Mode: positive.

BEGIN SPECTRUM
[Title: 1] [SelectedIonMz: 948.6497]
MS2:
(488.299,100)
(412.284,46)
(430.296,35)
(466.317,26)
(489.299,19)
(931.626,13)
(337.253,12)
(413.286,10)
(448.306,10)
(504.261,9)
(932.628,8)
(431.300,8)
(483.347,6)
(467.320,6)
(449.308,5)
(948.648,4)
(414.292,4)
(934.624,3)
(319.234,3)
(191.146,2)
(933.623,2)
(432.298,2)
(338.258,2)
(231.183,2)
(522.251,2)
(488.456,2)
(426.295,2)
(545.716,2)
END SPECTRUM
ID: [2M+NH4]+ of C26H43NO6; a weak lead is glycocholic acid, CC(CCC(=O)NCC(=O)O)C1CCC2C3C(O)CC4CC(O)CCC4(C)C3CC(O)C12C or something close to it. Class: Steroids and steroid derivatives. This ion alone may not settle the call. Elutes at 4.2 min.
Peak assignments: 931.626 = C52H87N2O12+ loss of NH3; 932.628 = C51H86N3O12+ loss of CH4; 948.648 = precursor

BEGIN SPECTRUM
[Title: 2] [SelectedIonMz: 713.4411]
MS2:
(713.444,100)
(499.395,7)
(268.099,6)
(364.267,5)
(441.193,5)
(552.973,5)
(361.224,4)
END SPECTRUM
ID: Tentative composition C36H66NaO12+. This ion alone may not settle the call. Elutes at 6.7 min.

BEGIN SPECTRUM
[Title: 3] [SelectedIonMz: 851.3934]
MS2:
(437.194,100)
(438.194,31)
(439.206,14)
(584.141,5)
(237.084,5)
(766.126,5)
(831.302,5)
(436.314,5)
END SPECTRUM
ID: Tentative composition C48H60NaO12+. This scan alone may not settle the call. Elutes at 5.0 min.

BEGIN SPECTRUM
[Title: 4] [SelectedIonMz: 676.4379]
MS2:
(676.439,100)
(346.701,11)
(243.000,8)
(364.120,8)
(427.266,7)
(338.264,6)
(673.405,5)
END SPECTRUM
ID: Ion formula C37H59N5NaO5+; adduct and structure open. This ion alone may not settle the call. Elutes at 6.6 min.

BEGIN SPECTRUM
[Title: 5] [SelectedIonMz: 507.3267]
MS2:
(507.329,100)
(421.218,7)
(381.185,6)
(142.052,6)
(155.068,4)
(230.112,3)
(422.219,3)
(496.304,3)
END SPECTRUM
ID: Likely CCCCCCCC(=O)OC1CCC2(C)OC2C(O)C2=C(C)C(=O)OC2(OC)CC(C)=CCCC1C (C29H46O7, [M+H]+). Elutes at 7.6 min.

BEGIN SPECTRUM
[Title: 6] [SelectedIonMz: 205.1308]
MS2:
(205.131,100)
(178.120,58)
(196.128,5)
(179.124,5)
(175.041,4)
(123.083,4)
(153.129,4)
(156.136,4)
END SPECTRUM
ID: Tentative composition C10H18N2NaO+. Elutes at 3.7 min.
Peak assignments: 153.129 = C10H17O+ loss of HN2Na; 178.120 = C9H17NNaO+ loss of HCN; 205.131 = precursor

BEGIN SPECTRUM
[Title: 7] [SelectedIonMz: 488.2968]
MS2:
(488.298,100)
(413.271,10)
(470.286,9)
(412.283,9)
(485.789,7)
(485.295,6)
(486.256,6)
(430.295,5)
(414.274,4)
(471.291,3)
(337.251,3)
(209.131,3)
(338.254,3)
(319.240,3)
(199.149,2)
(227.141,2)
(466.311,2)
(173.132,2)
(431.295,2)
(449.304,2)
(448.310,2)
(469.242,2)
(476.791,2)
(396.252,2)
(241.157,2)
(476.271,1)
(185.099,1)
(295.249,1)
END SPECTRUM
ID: [M+Na]+ of C26H43NO6; a weak lead is glycocholic acid, CC(CCC(=O)NCC(=O)O)C1CCC2C3C(O)CC4CC(O)CCC4(C)C3CC(O)C12C or something close to it. Class: Steroids and steroid derivatives. Elutes at 4.2 min.
Peak assignments: 173.132 = C13H17+; 199.149 = C15H19+; 338.254 = C16H36NO6+; 448.310 = C26H42NO5+ loss of HNaO; 470.286 = C26H41NNaO5+ loss of H2O; 488.298 = precursor

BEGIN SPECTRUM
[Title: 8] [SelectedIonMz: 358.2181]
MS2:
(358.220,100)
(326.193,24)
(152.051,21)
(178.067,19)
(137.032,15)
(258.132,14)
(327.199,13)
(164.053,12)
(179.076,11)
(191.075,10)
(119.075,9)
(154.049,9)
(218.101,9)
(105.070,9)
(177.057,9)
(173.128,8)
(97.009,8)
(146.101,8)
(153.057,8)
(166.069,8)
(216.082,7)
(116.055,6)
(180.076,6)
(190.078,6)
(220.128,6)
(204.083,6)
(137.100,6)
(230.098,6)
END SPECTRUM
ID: Tentative composition C22H32NOS+. This scan alone may not settle the call. Elutes at 10.0 min.
Peak assignments: 97.009 = C5H5S+; 105.070 = C8H9+; 146.101 = C7H16NS+; 164.053 = C9H10NS+; 166.069 = C9H12NS+; 178.067 = C10H12NS+; 204.083 = C12H14NS+; 218.101 = C13H16NS+; 230.098 = C14H16NS+; 258.132 = C16H20NS+; 326.193 = C21H28NS+ loss of CH4O; 358.220 = precursor
Possible structures for C22H31NOS [M+H]+ (probability): 0.07 C=CCC(CCC=CC=CCCC=Cc1csc(C2CC2C)n1)OC (in silico); 0.06 C=CCC(O)CCC(C)=CC=CCCC=Cc1csc(C2CC2C)n1; 0.87 none of these

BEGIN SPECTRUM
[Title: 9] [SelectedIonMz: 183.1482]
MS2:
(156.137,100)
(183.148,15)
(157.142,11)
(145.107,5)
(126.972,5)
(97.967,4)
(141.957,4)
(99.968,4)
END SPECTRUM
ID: Tentative composition C10H19N2O+. This scan alone may not settle the call. Elutes at 3.7 min.
Peak assignments: 156.137 = C9H18NO+ loss of HCN; 183.148 = precursor

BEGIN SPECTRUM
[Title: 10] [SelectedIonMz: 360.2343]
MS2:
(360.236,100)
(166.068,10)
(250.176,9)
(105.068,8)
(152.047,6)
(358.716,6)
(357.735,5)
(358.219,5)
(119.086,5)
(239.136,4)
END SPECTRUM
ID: Tentative composition C22H34NOS+. This scan alone may not settle the call. Elutes at 5.5 min.
Peak assignments: 105.068 = C8H9+; 119.086 = C9H11+; 166.068 = C9H12NS+; 360.236 = precursor
Possible structures for C22H33NOS [M+H]+ (probability): 0.24 Curacin D, C=CCC(CCC=CC=CCCC=CC1CSC(C2CC2C)=N1)OC; 0.09 C=CCC(CCC(C)=CC=CCCC=CC1CSC(C2CC2)=N1)OC; 0.67 none of these

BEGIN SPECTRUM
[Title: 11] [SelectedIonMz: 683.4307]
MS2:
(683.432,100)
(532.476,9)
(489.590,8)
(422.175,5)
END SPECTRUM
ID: Tentative composition C35H64NaO11+. This ion alone may not settle the call. Elutes at 7.4 min.

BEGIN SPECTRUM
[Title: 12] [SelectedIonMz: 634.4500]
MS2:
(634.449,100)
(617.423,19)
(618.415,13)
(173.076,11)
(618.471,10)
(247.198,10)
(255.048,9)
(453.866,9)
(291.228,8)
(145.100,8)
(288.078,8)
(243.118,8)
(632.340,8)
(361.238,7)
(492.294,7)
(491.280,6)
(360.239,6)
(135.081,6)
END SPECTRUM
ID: Tentative composition C33H64NO10+. This scan alone may not settle the call. Elutes at 7.7 min.
Peak assignments: 135.081 = C9H11O+; 145.100 = C11H13+; 243.118 = C19H15+; 255.048 = C11H11O7+; 360.239 = C18H34NO6+; 491.280 = C24H43O10+; 617.423 = C33H61O10+ loss of NH3; 618.415 = C32H60NO10+ loss of CH4; 634.449 = precursor

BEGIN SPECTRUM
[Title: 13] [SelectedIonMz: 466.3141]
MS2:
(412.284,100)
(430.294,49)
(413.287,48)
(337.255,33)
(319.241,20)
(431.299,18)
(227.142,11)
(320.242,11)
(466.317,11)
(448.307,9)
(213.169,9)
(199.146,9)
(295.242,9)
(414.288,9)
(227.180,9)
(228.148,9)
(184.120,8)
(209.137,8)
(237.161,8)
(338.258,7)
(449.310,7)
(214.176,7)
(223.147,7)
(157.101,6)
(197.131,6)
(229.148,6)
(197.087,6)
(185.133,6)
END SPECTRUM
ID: Tentatively glycocholic acid, CC(CCC(=O)NCC(=O)O)C1CCC2C3C(O)CC4CC(O)CCC4(C)C3CC(O)C12C (C26H43NO6, [M+H]+). Class: Steroids and steroid derivatives. Elutes at 3.7 min.
Peak assignments: 157.101 = C12H13+; 185.133 = C14H17+; 197.131 = C15H17+; 199.146 = C15H19+; 209.137 = C9H21O5+; 223.147 = C17H19+; 227.142 = C16H19O+; 227.180 = C17H23+; 237.161 = C18H21+; 319.241 = C24H31+; 320.242 = C16H34NO5+; 412.284 = C26H38NO3+ loss of 3 H2O; 430.294 = C26H40NO4+ loss of 2 H2O; 448.307 = C26H42NO5+ loss of H2O; 466.317 = precursor
Possible structures for C26H43NO6 [M+H]+ (probability): 0.67 glycocholic acid, CC(CCC(=O)NCC(=O)O)C1CCC2C3C(O)CC4CC(O)CCC4(C)C3CC(O)C12C; 0.04 CC(CCC(=O)NCC(=O)O)C1CCC2C3(O)CCC4CC(O)CCC4(C)C3CC(O)C12C; 0.29 none of these

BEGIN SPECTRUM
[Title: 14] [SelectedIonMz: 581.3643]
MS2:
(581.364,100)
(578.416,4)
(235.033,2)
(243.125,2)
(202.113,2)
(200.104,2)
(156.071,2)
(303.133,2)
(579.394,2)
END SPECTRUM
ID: Tentative composition C30H54NaO9+. This scan alone may not settle the call. Elutes at 6.9 min.

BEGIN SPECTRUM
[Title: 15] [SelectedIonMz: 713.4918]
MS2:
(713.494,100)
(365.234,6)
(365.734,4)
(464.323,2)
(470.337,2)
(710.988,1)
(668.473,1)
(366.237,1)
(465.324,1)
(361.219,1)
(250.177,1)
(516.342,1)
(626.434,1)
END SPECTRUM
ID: C37H66N6NaO6+; most likely C37H66N6O6 as [M+Na]+. No structure assigned. Class: Carboxylic acids and derivatives. This ion alone may not settle the call. Elutes at 5.5 min.
Peak assignments: 668.473 = C36H63N5NaO5+ loss of CH3NO; 713.494 = precursor

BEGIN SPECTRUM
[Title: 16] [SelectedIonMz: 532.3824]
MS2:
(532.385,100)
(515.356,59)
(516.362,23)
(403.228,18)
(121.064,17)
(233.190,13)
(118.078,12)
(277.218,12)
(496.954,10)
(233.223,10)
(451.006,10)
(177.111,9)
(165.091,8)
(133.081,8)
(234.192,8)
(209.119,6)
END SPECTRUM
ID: Tentatively CC(C)(C)CC(C)(C)c1ccc(OCCOCCOCCOCCOCCOCCOCCO)cc1 (C28H50O8, [M+NH4]+). Class: Benzene and substituted derivatives. This scan alone may not settle the call. Elutes at 6.9 min.
Peak assignments: 121.064 = C8H9O+; 165.091 = C10H13O2+; 209.119 = C12H17O3+; 233.190 = C16H25O+; 277.218 = C18H29O2+; 515.356 = C28H51O8+ loss of NH3; 532.385 = precursor
Possible structures for C28H50O8 [M+NH4]+ (probability): 0.68 CC(C)(C)CC(C)(C)c1ccc(OCCOCCOCCOCCOCCOCCOCCO)cc1; 0.03 CCCCCC(C)(C)c1ccc(OCCOCCOCCOCCOCCOCCOCCO)cc1; 0.29 none of these

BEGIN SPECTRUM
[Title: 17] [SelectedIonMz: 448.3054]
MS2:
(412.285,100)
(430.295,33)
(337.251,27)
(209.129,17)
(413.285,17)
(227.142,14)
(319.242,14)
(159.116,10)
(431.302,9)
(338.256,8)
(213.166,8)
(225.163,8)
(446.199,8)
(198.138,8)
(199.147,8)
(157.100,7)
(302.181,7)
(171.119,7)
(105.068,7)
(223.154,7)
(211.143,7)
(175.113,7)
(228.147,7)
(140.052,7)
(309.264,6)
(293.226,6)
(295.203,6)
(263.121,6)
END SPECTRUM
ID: Tentatively glycocholic acid, CC(CCC(=O)NCC(=O)O)C1CCC2C3C(O)CC4CC(O)CCC4(C)C3CC(O)C12C (C26H43NO6, [M+H-H2O]+). Class: Steroids and steroid derivatives. Elutes at 4.2 min.
Peak assignments: 105.068 = C8H9+; 157.100 = C12H13+; 159.116 = C12H15+; 175.113 = C12H15O+; 199.147 = C15H19+; 213.166 = C16H21+; 223.154 = C10H23O5+; 225.163 = C17H21+; 227.142 = C16H19O+; 319.242 = C24H31+; 337.251 = C24H33O+; 412.285 = C26H38NO3+ loss of 2 H2O; 430.295 = C26H40NO4+ loss of H2O
Possible structures (probability): 0.60 glycocholic acid, CC(CCC(=O)NCC(=O)O)C1CCC2C3C(O)CC4CC(O)CCC4(C)C3CC(O)C12C as [M+H-H2O]+; 0.07 7-oxo-glycolithocholate, CC(CCC(=O)NCC(=O)O)C1CCC2C3C(=O)CC4CC(O)CCC4(C)C3CCC12C as [M+H]+; 0.33 none of these

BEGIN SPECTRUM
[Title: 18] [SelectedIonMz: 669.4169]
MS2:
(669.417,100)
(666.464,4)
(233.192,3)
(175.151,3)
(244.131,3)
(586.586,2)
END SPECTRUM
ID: Ion formula C34H62NaO11+; adduct and structure open. This ion alone may not settle the call. Elutes at 6.8 min.

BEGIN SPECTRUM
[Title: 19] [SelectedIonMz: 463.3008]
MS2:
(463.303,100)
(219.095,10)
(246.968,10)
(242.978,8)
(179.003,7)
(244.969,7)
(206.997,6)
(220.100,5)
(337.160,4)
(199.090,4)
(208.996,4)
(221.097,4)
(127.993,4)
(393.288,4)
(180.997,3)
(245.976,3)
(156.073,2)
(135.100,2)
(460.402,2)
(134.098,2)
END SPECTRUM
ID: Tentative composition C27H43O6+. This scan alone may not settle the call. Elutes at 7.9 min.

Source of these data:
Organism or sample type: Cyanobacteria
Acquired on: maXis
Preparation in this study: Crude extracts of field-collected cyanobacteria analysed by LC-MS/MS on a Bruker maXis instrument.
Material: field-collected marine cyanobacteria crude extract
Method: maXis LC-MS/MS
Project: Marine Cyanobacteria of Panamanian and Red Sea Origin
